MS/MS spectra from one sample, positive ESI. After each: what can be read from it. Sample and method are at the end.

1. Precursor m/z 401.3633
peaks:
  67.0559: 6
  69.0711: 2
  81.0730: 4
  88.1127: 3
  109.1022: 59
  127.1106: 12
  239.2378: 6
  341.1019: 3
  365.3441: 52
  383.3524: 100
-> Best ion formula, uncertain: C24H49O4+. This ion alone may not settle the call. (p = 0.59). Observed at 3.6 min.

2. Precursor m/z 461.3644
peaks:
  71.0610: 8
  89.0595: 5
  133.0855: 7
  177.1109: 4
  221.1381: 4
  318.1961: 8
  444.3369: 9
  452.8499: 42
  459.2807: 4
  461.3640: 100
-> Precursor loses NH3 to 444.3369. Low-mass fragments fit 89.0595 C4H9O2+, 71.0610 C3H7N2+. Observed at 3.9 min.

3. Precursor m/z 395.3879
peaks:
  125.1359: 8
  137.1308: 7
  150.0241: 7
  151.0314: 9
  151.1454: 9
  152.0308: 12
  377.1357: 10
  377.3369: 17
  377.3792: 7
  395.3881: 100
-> Ion formula C26H51O2+; adduct and structure open. This scan alone may not settle the call. Observed at 3.7 min.

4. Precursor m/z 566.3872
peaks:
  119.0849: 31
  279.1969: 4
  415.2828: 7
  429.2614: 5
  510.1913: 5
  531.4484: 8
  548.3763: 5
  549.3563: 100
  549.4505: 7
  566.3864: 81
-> Precursor loses NH3 to 549.3563. Low-mass fragments fit 119.0849 C9H11+. Observed at 3.5 min.

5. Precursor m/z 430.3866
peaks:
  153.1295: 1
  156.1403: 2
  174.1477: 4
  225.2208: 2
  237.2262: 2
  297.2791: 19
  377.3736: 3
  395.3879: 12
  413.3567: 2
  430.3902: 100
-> Precursor loses NH3 to 413.3567. Observed at 3.9 min.

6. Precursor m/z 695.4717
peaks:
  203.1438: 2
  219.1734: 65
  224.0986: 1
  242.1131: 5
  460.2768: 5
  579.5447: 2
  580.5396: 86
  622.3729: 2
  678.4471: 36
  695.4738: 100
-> Best ion formula, uncertain: C40H63N4O6+. (p = 0.67). Observed at 4.0 min.

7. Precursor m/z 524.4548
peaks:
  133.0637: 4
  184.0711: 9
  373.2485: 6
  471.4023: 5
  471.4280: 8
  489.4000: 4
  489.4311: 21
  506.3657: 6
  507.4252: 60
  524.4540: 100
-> Best ion formula, uncertain: C28H62NO7+. This scan alone may not settle the call. (p = 0.72). Observed at 3.4 min.
Ranked candidates for C28H58O7 [M+NH4]+: CCCCCCCCCCCCCCCCOCCOCCOCCOCCOCCOCCO: 38%; something else: 62%

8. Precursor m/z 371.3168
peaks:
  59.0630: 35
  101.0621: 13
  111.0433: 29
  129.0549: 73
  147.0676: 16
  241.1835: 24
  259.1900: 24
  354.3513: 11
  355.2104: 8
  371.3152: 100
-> Tentatively Di(2-ethylhexyl) adipate, CCCCC(CC)COC(=O)CCCCC(=O)OCC(CC)CCCC (C22H42O4, [M+H]+). Class: Fatty Acyls. This scan alone may not settle the call. (p = 0.50). Observed at 3.6 min.
Ranked candidates for C22H42O4 [M+H]+: Di(2-ethylhexyl) adipate, CCCCC(CC)COC(=O)CCCCC(=O)OCC(CC)CCCC: 50%; Dioctyl adipate, CCCCCCCCOC(=O)CCCCC(=O)OCCCCCCCC: 11%; something else: 39%

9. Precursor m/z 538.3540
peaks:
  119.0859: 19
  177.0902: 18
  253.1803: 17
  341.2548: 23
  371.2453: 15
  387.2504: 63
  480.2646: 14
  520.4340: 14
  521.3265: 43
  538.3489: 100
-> Tentative formulas, best first: C33H48NO5+ (score 0.60, explains 57%). Under C33H48NO5+: main product ions: 521.3265 C33H45O5+, 387.2504 C24H35O4+, 253.1803 C15H25O3+, 177.0902 C11H13O2+, 119.0859 C9H11+. Precursor loses NH3 to 521.3265. Observed at 3.6 min.

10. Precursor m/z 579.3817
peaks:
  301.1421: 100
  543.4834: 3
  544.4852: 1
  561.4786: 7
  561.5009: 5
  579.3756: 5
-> Tentative formulas, best first: C33H56O6P+ (score 0.13, explains 57%). Observed at 3.6 min.

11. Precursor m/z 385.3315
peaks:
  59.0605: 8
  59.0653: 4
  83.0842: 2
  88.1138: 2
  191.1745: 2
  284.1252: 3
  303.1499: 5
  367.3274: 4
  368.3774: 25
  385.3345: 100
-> Low-mass fragments fit 83.0842 C6H11+, 59.0605 C2H7N2+. Observed at 3.4 min.

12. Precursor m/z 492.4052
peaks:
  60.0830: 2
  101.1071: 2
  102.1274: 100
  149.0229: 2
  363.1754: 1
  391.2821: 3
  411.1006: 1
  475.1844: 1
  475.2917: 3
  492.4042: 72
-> Best ion formula, uncertain: C30H54NO4+. (p = 0.81). Observed at 3.6 min.

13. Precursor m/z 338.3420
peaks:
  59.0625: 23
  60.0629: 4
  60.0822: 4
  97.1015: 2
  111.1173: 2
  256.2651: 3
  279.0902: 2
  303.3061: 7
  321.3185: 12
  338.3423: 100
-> Ion formula C22H44NO+; adduct and structure open. This scan alone may not settle the call. Observed at 4.1 min.

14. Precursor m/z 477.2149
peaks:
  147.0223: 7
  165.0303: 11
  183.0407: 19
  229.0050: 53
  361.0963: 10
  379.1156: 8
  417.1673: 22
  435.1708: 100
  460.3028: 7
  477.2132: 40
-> Best ion formula, uncertain: C22H39O7P2+. (p = 0.74). Observed at 3.9 min.

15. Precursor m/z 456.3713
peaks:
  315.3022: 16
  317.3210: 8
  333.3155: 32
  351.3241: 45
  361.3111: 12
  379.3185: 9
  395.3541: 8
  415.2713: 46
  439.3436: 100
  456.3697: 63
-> Likely formula C26H46O5 ([M+NH4]+, ion C26H50NO5+). (p = 0.88). Observed at 4.0 min.
Ranked candidates for C26H46O5 [M+NH4]+: CCCCCCCCCCCCCCCCCC=C1CC(CO)(COC(C)=O)OC1=O: 23%; something else: 77%

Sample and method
Source: Homo sapiens
Neuropathy: no neuropathy
Method: reversed-phase LC-MS QTOF positive mode
Material: plasma
Clinical group: Diabetic
Data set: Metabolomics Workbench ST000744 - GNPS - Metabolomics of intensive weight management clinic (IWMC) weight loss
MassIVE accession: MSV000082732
